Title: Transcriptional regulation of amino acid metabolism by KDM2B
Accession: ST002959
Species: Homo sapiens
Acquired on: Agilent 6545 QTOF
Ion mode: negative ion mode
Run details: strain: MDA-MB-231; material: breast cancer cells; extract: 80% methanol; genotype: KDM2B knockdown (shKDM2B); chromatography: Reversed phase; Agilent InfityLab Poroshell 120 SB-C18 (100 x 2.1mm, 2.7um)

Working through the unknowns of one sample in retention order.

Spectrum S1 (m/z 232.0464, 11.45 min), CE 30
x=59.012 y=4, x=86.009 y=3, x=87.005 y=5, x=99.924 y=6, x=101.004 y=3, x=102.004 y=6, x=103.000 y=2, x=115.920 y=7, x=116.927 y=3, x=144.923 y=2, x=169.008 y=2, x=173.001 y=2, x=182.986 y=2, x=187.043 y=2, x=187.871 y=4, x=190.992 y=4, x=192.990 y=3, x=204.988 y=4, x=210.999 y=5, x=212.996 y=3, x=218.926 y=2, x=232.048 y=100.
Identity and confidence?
No confident match or formula.

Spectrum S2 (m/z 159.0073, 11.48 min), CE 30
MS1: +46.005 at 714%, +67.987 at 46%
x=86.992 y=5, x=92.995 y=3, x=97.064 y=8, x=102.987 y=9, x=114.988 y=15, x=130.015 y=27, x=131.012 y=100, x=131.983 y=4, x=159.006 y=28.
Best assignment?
Ion C9H3O3-, likely [M-H]- of C9H4O3; structure open.

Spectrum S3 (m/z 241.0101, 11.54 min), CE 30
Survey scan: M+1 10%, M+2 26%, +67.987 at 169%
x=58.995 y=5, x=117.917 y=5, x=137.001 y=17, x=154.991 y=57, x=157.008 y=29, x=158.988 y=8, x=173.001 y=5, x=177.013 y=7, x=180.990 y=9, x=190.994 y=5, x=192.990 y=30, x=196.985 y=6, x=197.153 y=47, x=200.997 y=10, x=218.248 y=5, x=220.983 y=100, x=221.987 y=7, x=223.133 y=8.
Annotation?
Peaks explained: 177.013 C5H3F6-, 173.001 C5H2F5O-, 157.008 C5H2F5-, 154.991 C5F5-, 137.001 C5HF4-. Ion C6H4F7O2-, likely [M-H]- of C6H5F7O2; structure open.

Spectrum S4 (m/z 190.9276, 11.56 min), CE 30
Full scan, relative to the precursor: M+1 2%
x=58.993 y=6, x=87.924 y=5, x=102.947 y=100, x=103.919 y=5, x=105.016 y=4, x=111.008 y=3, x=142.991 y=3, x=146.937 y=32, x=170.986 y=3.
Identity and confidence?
Likely inorganic or metal-containing ion.

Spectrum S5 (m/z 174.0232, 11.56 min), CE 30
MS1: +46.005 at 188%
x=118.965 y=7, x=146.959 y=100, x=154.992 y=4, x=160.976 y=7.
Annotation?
Likely inorganic or metal-containing ion.

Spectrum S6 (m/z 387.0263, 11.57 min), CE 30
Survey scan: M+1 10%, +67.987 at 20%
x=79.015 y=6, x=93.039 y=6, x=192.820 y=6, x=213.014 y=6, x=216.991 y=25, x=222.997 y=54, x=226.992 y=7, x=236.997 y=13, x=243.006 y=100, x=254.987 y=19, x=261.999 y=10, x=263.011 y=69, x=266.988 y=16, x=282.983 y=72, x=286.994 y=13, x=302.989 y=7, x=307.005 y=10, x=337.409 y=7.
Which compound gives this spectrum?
Formula candidates: C15H10F3N2O5S- 0.27.

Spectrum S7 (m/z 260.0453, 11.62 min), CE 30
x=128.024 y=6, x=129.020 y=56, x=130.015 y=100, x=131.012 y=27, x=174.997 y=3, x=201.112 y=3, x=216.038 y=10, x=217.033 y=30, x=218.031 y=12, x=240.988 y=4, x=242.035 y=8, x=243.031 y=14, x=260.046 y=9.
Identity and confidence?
No confident match or formula.

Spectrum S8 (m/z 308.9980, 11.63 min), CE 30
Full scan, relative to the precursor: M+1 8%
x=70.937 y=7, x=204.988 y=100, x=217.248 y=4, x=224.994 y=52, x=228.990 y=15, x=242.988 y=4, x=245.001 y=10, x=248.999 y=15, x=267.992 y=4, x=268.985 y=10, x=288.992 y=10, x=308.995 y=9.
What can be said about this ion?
Ion formula probably C7H5F7NaO4-. Another ion of the same compound would help confirm this.

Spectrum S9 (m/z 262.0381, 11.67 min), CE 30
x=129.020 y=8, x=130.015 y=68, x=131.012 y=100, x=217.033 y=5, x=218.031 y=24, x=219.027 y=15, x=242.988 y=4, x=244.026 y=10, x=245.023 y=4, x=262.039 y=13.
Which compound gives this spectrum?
Likely metal adduct ion.

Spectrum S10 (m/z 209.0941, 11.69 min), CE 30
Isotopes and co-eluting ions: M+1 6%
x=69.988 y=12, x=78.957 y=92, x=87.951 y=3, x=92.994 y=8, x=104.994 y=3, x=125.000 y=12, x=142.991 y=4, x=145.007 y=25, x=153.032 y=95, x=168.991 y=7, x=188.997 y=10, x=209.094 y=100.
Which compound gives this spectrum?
Tentatively Di-n-butyl phosphate, CCCCOP(=O)(O)OCCCC (C8H19O4P, [M-H]-).
Possible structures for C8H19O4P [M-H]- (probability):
0.61 Di-n-butyl phosphate, CCCCOP(=O)(O)OCCCC
0.09 ditert-butyl hydrogen phosphate, CC(C)(C)OP(=O)(O)OC(C)(C)C
0.30 not listed

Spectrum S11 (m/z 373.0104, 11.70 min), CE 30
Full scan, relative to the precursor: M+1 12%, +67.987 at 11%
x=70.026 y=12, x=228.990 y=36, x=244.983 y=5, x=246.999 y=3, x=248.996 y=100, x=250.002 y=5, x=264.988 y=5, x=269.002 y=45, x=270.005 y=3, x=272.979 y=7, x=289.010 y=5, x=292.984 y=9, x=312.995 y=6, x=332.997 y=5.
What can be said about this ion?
Likely metal adduct ion.

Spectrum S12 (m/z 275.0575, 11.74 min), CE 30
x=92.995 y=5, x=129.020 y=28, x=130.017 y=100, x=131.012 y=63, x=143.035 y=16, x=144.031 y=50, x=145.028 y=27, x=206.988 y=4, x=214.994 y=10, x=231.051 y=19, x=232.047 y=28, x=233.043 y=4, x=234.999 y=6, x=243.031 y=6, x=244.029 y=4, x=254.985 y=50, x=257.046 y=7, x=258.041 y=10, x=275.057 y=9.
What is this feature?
Likely nickel adduct ion: NiC12H15N3O-.

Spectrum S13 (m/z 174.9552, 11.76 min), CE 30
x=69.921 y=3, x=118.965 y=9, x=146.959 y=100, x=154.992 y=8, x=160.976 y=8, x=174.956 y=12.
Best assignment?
Likely calcium adduct ion: CaC3H3O6-. A better scan would help confirm this.

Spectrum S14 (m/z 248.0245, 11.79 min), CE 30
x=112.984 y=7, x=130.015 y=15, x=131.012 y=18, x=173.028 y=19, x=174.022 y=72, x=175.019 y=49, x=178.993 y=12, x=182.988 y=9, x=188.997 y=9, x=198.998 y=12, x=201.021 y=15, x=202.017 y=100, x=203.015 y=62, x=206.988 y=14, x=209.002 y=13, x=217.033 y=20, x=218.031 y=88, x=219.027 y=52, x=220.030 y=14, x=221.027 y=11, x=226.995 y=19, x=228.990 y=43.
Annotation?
Neutral losses: CH2O2 to 202.017, C2H2O3 to 174.022.

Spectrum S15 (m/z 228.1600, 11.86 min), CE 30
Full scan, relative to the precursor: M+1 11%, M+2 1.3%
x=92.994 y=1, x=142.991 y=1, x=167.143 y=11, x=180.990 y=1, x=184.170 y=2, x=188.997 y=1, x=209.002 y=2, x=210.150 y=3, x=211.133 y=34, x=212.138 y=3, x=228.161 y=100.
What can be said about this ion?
Formula candidates: C12H22NO3- 0.93. The first would be C12H23NO3 as [M-H]-.

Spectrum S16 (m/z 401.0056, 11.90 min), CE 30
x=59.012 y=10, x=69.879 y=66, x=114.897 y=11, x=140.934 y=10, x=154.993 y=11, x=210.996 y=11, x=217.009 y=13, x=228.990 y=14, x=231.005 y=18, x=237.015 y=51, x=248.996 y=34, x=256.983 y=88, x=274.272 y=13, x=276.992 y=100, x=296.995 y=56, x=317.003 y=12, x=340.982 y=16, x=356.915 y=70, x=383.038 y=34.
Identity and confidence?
Neutral losses: C2H4O2 to 340.982.

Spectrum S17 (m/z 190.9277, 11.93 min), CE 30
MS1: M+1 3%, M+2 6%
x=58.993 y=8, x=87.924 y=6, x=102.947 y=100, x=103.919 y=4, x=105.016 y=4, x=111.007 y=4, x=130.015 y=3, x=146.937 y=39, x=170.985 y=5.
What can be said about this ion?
Likely inorganic or metal-containing ion.

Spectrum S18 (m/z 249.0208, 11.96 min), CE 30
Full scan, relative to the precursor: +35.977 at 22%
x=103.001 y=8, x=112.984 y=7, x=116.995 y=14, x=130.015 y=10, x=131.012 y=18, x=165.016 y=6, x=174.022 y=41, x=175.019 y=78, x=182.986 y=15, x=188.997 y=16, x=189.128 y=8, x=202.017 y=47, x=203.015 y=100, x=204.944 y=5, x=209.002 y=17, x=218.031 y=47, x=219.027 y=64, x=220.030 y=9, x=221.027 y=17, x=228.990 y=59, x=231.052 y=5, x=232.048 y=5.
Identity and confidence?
Neutral losses: CH2O2 to 203.015, C2H4O2 to 188.997, C2H2O3 to 175.019.

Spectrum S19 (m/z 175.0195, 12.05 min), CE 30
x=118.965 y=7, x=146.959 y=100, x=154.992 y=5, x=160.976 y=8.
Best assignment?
Likely inorganic or metal-containing ion.

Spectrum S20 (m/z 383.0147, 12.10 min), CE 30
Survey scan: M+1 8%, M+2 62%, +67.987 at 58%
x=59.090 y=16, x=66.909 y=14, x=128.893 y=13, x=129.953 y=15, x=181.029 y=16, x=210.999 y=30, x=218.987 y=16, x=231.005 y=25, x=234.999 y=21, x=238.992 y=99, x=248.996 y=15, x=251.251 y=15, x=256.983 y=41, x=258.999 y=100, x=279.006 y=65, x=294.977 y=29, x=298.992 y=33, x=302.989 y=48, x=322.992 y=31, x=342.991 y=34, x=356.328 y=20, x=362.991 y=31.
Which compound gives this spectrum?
Formula candidates: C12H16ClN2O6S2- 0.08. Neutral losses: C2H4O2 to 322.992.

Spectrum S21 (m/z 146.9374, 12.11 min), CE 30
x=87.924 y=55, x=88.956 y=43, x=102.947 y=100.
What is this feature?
Likely inorganic or metal-containing ion. A better scan would help confirm this.

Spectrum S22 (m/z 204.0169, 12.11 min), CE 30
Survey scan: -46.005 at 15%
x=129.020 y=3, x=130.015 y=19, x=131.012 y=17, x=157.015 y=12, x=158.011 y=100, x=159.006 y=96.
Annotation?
Neutral losses: CH2O2 to 158.011, C2H2O3 to 130.015.
